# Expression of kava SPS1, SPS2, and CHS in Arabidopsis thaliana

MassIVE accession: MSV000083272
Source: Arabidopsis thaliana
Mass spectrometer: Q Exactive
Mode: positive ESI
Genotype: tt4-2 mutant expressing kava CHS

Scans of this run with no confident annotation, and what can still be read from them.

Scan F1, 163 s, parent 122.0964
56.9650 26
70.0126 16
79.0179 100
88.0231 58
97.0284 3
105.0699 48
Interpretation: The ion is C8H12N+. This scan alone may not settle the call. Much of the strong signal is not assigned to this ion.

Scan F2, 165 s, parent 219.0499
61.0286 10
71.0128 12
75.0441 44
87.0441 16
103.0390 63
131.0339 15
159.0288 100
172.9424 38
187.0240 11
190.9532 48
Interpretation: Tentative composition C8H11O7+.
Fragment ions: 187.0240 C7H7O6+ loss of CH4O; 159.0288 C6H7O5+ loss of C2H4O2; 131.0339 C5H7O4+ loss of C3H4O3; 103.0390 C4H7O3+; 87.0441 C4H7O2+; 75.0441 C3H7O2+; 71.0128 C3H3O2+; 61.0286 C2H5O2+

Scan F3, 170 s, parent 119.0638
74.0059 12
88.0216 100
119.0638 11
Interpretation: Tentatively 1,1,3-Trimethyl-2-thiourea, CNC(=S)N(C)C (C4H10N2S, [M+H]+). Likely class: Thioureas.
Structure candidates for C4H10N2S [M+H]+, most likely first: 1,1,3-Trimethyl-2-thiourea, CNC(=S)N(C)C (60%); not listed (40%)
Fragment ions: 119.0638 precursor; 88.0216 C3H6NS+ loss of CH5N; 74.0059 C2H4NS+ loss of C2H7N

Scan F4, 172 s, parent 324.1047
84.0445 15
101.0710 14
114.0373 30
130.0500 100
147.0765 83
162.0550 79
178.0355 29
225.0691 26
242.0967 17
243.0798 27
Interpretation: Tentative composition C11H22N3O4S2+.
Fragment ions: 243.0798 C10H15N2O3S+ loss of CH7NOS; 242.0967 C10H16N3O2S+ loss of CH6O2S; 225.0691 C10H13N2O2S+ loss of CH9NO2S; 178.0355 C6H12NOS2+; 162.0550 C9H8NO2+; 147.0765 C5H11N2O3+; 130.0500 C5H8NO3+; 114.0373 C5H8NS+; 101.0710 C4H9N2O+; 84.0445 C4H6NO+

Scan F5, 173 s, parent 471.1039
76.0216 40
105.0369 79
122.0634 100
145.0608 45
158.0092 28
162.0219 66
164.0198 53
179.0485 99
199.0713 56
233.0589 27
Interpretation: Tentatively Iberin-glutathione, C[S+]([O-])CCCN=C(S)SCC(NC(=O)CCC(N)C(=O)O)C(=O)NCC(=O)O or a related isomer (C15H26N4O7S3, [M+H]+).
Structure candidates for C15H26N4O7S3 [M+H]+, most likely first: Iberin-glutathione, C[S+]([O-])CCCN=C(S)SCC(NC(=O)CCC(N)C(=O)O)C(=O)NCC(=O)O (38%); not listed (62%)
Fragment ions: 233.0589 C8H13N2O4S+; 199.0713 C8H11N2O4+; 162.0219 C5H8NO3S+; 145.0608 C5H9N2O3+; 122.0634 C4H12NOS+; 105.0369 C4H9OS+; 76.0216 C2H6NS+

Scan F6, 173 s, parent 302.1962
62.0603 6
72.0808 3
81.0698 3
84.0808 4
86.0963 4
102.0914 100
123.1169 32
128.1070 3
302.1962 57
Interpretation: Tentatively CC1(C)CC(OC(=O)CCC(=O)O)CC(C)(C)N1CCO (C15H27NO5, [M+H]+).
Structure candidates for C15H27NO5 [M+H]+, most likely first: CC1(C)CC(OC(=O)CCC(=O)O)CC(C)(C)N1CCO (65%); CC1(C)CC(O)CC(C)(C)N1CCOC(=O)CCC(=O)O (5%); CCON1C(C)(C)CC(OC(=O)CCC(=O)O)CC1(C)C (4%); CC(O)N1C(C)(C)CC(OC(=O)CCC(=O)O)CC1(C)C (3%); not listed (23%)
Fragment ions: 302.1962 precursor; 123.1169 C9H15+; 102.0914 C5H12NO+; 86.0963 C5H12N+; 84.0808 C5H10N+; 62.0603 C2H8NO+

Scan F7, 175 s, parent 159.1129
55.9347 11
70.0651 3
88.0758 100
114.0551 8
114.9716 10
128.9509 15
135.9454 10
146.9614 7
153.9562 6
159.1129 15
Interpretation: Likely N-ethylmorpholine-4-carboxamide, CCNC(=O)N1CCOCC1 (C7H14N2O2, [M+H]+).
Structure candidates for C7H14N2O2 [M+H]+, most likely first: N-ethylmorpholine-4-carboxamide, CCNC(=O)N1CCOCC1 (74%); not listed (26%)
Fragment ions: 159.1129 precursor; 114.0551 C5H8NO2+ loss of C2H7N; 88.0758 C4H10NO+ (piece *N1CCOCC1)

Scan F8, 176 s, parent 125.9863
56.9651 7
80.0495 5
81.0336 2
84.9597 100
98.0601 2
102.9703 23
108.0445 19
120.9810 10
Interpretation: Reads as calcium adduct ion (CaC3H4NO2+).

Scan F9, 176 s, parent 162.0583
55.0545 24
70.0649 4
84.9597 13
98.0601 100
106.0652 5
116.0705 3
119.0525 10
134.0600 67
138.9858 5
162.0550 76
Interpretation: Losses from the precursor: HNCO to 119.0525. By mass alone: 98.0601 C5H8NO+, 55.0545 C4H7+.

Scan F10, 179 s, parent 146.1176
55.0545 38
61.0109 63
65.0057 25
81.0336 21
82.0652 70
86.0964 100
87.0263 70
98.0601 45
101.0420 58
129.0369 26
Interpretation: The ion is C7H16NO2+.

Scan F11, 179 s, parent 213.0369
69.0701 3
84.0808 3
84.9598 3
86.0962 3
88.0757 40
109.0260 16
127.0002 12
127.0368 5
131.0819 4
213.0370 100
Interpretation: Likely formula C7H10O6 ([M+Na]+, ion C7H10NaO6+).

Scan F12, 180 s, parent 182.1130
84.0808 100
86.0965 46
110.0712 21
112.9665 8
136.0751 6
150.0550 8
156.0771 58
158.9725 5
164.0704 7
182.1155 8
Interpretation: No confident match or formula.

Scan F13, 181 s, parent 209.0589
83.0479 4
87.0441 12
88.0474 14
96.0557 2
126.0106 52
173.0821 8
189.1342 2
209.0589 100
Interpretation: Losses from the precursor: HCl to 173.0821. Tentative formulas, best first: C9H10ClN4+, score 0.95. The first would be C9H9ClN4 as [M+H]+. Assuming C9H10ClN4+: peaks explained: 173.0821 C9H9N4+, 126.0106 C6H5ClN+, 96.0557 C4H6N3+.

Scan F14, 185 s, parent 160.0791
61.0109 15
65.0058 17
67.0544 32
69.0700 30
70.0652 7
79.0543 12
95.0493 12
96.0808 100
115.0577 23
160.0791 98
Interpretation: Tentatively 6-methylsulfinylhexanenitrile, C[S+]([O-])CCCCCC#N (C7H13NOS, [M+H]+).
Structure candidates for C7H13NOS [M+H]+, most likely first: 6-methylsulfinylhexanenitrile, C[S+]([O-])CCCCCC#N (58%); 6-(methylthio)hexanenitrile oxide, CSCCCCCC#[N+][O-] (9%); not listed (33%)
Fragment ions: 160.0791 precursor; 115.0577 C6H11S+ loss of CH3NO; 96.0808 C6H10N+ loss of CH4OS; 95.0493 C6H7O+ loss of CH7NS; 79.0543 C6H7+ loss of CH7NOS; 70.0652 C4H8N+ loss of C3H6OS; 69.0700 C5H9+ loss of C2H5NOS; 67.0544 C5H7+ loss of C2H7NOS; 65.0058 CH5OS+ loss of C6H9N; 61.0109 C2H5S+ loss of C5H9NO

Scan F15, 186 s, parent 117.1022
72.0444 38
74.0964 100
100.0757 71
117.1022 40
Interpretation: Likely 1,1-diethylurea, CCN(CC)C(N)=O (C5H12N2O, [M+H]+). Likely class: Organic carbonic acids and derivatives.
Structure candidates for C5H12N2O [M+H]+, most likely first: 1,1-diethylurea, CCN(CC)C(N)=O (75%); not listed (25%)
Fragment ions: 117.1022 precursor; 100.0757 C5H10NO+ loss of NH3; 74.0964 C4H12N+ loss of HNCO; 72.0444 C3H6NO+ loss of C2H7N
